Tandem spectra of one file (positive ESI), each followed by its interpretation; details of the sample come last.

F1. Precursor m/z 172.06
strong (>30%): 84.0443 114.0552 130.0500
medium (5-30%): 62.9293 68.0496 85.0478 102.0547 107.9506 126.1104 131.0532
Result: Low-mass fragments fit 130.0500 C5H8NO3+, 114.0552 C5H8NO2+, 102.0547 C4H8NO2+, 84.0443 C4H6NO+, 68.0496 C4H6N+. Retention 9.6 min.

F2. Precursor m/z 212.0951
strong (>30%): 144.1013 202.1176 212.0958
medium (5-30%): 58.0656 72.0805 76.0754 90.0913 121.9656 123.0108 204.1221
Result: Low-mass fragments fit 90.0913 C4H12NO+, 76.0754 C3H10NO+, 72.0805 C4H10N+, 58.0656 C3H8N+. Retention 9.6 min.

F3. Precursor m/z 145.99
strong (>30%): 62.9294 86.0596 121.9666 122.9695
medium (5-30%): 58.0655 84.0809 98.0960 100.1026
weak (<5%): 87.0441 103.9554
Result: Reads as inorganic or metal-containing ion. Retention 9.6 min.

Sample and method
Organism or sample type: Homo sapiens
Acquired on: Q Exactive
Material: urine
Smoking: Smoker
Clinical group: resistant hypertension patients
Extract: chloroform/methanol/water (1:3:1)
Method: pHILIC, Q Exactive, positive mode MS/MS
Study: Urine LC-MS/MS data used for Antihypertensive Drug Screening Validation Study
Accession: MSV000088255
